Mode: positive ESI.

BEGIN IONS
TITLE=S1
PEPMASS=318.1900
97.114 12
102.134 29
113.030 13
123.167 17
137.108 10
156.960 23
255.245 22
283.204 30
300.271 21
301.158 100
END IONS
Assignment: Unknown. It comes off at 296 s.

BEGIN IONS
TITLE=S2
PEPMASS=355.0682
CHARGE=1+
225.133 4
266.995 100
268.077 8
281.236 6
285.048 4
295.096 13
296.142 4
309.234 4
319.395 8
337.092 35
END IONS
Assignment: Reads as siloxane background ion. A better scan would help confirm this. Estimated probability 0.93. It comes off at 77 s.

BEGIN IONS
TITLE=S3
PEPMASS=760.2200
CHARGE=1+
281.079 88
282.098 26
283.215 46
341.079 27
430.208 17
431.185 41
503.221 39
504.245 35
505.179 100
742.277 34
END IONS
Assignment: Reads as siloxane background ion. A better scan would help confirm this. Estimated probability 0.84. It comes off at 110 s.

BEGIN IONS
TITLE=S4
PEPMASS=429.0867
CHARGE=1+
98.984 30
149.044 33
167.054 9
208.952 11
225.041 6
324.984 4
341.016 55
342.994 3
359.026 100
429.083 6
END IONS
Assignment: Reads as siloxane background ion. Estimated probability 0.95. It comes off at 85 s.

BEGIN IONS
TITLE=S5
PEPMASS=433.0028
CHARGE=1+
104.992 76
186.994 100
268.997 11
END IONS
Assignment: Probably not a sample metabolite as such: salt cluster ion, C10H15O10Na6+. Estimated probability 0.87. It comes off at 189 s.

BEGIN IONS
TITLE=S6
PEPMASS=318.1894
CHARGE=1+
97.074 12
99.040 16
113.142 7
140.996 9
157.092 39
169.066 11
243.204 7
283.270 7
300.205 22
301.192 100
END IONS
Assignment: Composition C15H28NO6+; not identified further. A better scan would help confirm this. Much of the strong signal is not assigned to this ion. It comes off at 179 s.

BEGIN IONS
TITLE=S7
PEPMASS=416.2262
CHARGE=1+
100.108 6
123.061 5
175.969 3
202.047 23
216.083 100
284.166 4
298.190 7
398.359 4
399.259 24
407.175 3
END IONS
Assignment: Composition C20H34NO8+; not identified further. A better scan would help confirm this. Much of the strong signal is not assigned to this ion. It comes off at 243 s.

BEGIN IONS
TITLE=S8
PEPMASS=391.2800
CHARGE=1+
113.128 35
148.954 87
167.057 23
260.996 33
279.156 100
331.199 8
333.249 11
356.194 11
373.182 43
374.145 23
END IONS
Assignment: Best ion formula, uncertain: C22H40NaO4+. Much of the strong signal is not assigned to this ion. It comes off at 321 s.

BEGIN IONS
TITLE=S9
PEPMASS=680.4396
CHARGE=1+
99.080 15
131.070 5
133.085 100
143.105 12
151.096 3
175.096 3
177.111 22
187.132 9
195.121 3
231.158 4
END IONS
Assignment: Best ion formula, uncertain: C30H66NO15+. Estimated probability 0.65. It comes off at 270 s.
Assigned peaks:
m/z 187.132 C10H19O3+
m/z 177.111 C8H17O4+
m/z 143.105 C8H15O2+
m/z 133.085 C6H13O3+
m/z 131.070 C6H11O3+
m/z 99.080 C6H11O+
Candidates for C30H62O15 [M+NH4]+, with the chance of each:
OCCOCCOCCOCCOCCOCCOCCCCOCCOCCOCCOCCOCCOCCOCCO, p=30%
something else, p=70%

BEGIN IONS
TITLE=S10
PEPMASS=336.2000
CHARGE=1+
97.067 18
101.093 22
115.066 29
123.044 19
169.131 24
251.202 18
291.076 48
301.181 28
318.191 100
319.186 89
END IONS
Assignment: Best ion formula, uncertain: C15H30NO7+. Another ion of the same compound would help confirm this. Much of the strong signal is not assigned to this ion. It comes off at 182 s.

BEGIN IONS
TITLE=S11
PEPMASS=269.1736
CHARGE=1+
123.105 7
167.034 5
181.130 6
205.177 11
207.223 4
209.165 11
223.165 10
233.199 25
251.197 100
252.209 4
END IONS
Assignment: Composition C15H25O4+; not identified further. A better scan would help confirm this. Much of the strong signal is not assigned to this ion. It comes off at 331 s.

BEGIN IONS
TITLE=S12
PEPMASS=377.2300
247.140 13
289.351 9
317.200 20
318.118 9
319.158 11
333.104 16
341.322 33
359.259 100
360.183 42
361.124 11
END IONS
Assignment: Best ion formula, uncertain: C20H34NaO5+. A better scan would help confirm this. Much of the strong signal is not assigned to this ion. It comes off at 93 s.

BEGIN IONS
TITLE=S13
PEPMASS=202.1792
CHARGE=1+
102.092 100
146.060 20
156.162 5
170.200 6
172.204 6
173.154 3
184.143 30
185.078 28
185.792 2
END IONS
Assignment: Likely formula C11H23NO2 ([M+H]+, ion C11H24NO2+). Estimated probability 0.75. It comes off at 226 s.
Assigned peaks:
m/z 102.092 C5H12NO+ (C6H12O lost)

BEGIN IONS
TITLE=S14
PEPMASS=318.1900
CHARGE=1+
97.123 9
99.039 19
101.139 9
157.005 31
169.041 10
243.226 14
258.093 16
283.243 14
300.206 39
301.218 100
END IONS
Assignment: Composition C15H28NO6+; not identified further. A better scan would help confirm this. Much of the strong signal is not assigned to this ion. It comes off at 102 s.

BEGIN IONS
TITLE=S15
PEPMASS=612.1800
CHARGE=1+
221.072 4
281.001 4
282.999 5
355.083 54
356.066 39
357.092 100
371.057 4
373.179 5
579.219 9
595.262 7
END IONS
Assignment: Reads as siloxane background ion. A better scan would help confirm this. Estimated probability 0.90. It comes off at 142 s.

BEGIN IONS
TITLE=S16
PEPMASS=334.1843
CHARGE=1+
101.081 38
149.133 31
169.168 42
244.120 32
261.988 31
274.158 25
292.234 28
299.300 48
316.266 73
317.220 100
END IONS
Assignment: Low-mass fragments fit 101.081 C3H9N4+. It comes off at 146 s.

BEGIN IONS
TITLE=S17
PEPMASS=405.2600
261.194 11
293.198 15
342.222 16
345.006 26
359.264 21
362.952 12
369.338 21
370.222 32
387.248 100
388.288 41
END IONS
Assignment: Mass differences fit H2O to 387.248, H2O + NH3 to 370.222. It comes off at 63 s.

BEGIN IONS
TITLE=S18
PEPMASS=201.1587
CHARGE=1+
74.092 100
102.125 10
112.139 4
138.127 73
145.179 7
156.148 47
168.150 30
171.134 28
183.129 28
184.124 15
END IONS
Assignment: Low-mass fragments fit 156.148 C8H18N3+, 138.127 C9H16N+. It comes off at 232 s.

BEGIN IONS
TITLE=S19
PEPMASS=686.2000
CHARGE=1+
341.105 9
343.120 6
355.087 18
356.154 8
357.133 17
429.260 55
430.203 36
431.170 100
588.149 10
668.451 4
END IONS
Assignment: Reads as siloxane background ion. A better scan would help confirm this. Estimated probability 0.90. It comes off at 155 s.

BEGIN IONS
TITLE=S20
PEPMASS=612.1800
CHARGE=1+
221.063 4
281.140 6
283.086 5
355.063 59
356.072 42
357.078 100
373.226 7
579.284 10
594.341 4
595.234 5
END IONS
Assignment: Reads as siloxane background ion. A better scan would help confirm this. Estimated probability 0.87. It comes off at 80 s.

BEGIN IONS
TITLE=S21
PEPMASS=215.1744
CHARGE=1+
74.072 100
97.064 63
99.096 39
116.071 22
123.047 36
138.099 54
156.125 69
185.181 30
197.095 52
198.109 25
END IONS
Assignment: Best ion formula, uncertain: C11H23N2O2+. Much of the strong signal is not assigned to this ion. It comes off at 234 s.

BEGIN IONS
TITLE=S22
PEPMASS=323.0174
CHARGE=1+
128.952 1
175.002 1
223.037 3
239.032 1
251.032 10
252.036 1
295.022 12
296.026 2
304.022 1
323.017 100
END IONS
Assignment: Tentative formulas, best first: C9H13N2O7P2+ (score 0.55, explains 75%). If right, neutral C9H12N2O7P2, [M+H]+. If C9H13N2O7P2+: assigned ions: 295.022 C8H13N2O6P2+, 251.032 C7H13N2O4P2+, 239.032 C6H13N2O4P2+, 223.037 C6H13N2O3P2+. Mass differences fit CO to 295.022. It comes off at 212 s.

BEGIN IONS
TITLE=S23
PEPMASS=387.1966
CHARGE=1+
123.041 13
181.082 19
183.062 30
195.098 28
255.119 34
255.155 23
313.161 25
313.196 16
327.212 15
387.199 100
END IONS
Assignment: Likely formula C17H32O8 ([M+Na]+, ion C17H32NaO8+). Estimated probability 0.84. It comes off at 310 s.
Assigned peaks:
m/z 387.199 C17H32NaO8+ precursor
m/z 313.196 C15H30NaO5+ (C2H2O3 lost)
m/z 313.161 C14H26NaO6+ (C3H6O2 lost)
m/z 255.155 C12H24NaO4+ (C5H8O4 lost)
m/z 255.119 C11H20NaO5+ (C6H12O3 lost)
m/z 195.098 C9H16NaO3+ (C8H16O5 lost)
m/z 183.062 C7H12NaO4+
m/z 181.082 C8H14NaO3+
m/z 123.041 C5H8NaO2+

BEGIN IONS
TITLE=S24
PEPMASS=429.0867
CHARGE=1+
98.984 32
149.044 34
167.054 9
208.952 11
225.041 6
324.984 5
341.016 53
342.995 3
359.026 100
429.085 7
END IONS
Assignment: Reads as siloxane background ion. Estimated probability 0.95. It comes off at 148 s.

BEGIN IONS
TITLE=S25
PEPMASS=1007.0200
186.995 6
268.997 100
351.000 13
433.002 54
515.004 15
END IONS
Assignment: Probably not a sample metabolite as such: salt cluster ion, C24H36O24Na13+. Estimated probability 0.54. It comes off at 191 s.

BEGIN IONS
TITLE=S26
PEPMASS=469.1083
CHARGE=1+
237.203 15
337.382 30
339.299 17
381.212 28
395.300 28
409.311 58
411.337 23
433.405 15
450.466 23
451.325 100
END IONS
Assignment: Best ion formula, uncertain: C22H22NaO10+. It comes off at 332 s.

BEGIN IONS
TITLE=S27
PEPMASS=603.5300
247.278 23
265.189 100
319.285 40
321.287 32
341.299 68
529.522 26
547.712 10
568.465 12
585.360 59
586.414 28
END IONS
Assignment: Composition C39H71O4+; not identified further. A better scan would help confirm this. Much of the strong signal is not assigned to this ion. It comes off at 177 s.

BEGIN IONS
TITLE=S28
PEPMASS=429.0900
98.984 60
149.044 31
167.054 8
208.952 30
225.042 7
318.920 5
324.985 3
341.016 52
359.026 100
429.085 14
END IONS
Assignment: Reads as siloxane background ion. Estimated probability 0.95. It comes off at 220 s.

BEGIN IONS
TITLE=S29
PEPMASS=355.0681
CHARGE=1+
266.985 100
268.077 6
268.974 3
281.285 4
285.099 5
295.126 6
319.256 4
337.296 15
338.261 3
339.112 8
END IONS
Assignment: Reads as siloxane background ion. A better scan would help confirm this. Estimated probability 0.93. It comes off at 141 s.

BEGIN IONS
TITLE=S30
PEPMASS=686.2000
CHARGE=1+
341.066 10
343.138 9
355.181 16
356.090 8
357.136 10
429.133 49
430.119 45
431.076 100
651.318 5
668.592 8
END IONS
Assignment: Reads as siloxane background ion. A better scan would help confirm this. Estimated probability 0.93. It comes off at 91 s.

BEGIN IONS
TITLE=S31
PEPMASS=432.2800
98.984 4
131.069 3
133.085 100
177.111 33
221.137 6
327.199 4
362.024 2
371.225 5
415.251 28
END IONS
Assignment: Tentatively Nonaethylene glycol, OCCOCCOCCOCCOCCOCCOCCOCCOCCO (C18H38O10, [M+NH4]+). Estimated probability 0.61. It comes off at 226 s.
Assigned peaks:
m/z 415.251 C18H39O10+ (NH3 lost)
m/z 371.225 C16H35O9+ (C2H7NO lost)
m/z 221.137 C10H21O5+
m/z 177.111 C8H17O4+
m/z 133.085 C6H13O3+
Candidates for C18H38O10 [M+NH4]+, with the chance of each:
Nonaethylene glycol, OCCOCCOCCOCCOCCOCCOCCOCCOCCO, p=61%
something else, p=39%

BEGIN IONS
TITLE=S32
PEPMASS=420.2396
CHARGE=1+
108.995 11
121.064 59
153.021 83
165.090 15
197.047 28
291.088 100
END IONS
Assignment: Tentatively entsufon, CC(C)(C)CC(C)(C)c1ccc(OCCOCCOCCS(=O)(=O)O)cc1 or a related isomer (C20H34O6S, [M+NH4]+). Class: Benzene and substituted derivatives. Estimated probability 0.53. It comes off at 167 s.
Assigned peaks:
m/z 291.088 C12H19O6S+ (C8H19N lost)
m/z 197.047 C6H13O5S+
m/z 165.090 C10H13O2+
m/z 153.021 C4H9O4S+
m/z 121.064 C8H9O+
m/z 108.995 C2H5O3S+
Candidates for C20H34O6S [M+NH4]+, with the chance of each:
entsufon, CC(C)(C)CC(C)(C)c1ccc(OCCOCCOCCS(=O)(=O)O)cc1, p=49%
something else, p=51%

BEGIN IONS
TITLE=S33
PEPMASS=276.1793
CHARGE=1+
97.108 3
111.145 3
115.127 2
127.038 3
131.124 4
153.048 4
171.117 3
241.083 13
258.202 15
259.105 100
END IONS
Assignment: Composition C13H26NO5+; not identified further. Another ion of the same compound would help confirm this. Much of the strong signal is not assigned to this ion. It comes off at 320 s.

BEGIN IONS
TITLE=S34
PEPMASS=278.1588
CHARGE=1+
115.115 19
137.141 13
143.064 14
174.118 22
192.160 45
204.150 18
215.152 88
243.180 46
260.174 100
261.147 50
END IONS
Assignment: Mass differences fit C3H2O3 to 192.160, C2H8NO4P to 137.141. It comes off at 258 s.

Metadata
Sample origin: Homo sapiens
Acquired on: LTQ Orbitrap Velos
This injection: treatment: icMERS-CoV infection; extract: MPLEx chloroform/methanol, lipid phase; material: primary human airway epithelial cells; method: lipidomics, positive mode, LC-MS/MS, LTQ Orbitrap Velos; time: 48 h
Dataset: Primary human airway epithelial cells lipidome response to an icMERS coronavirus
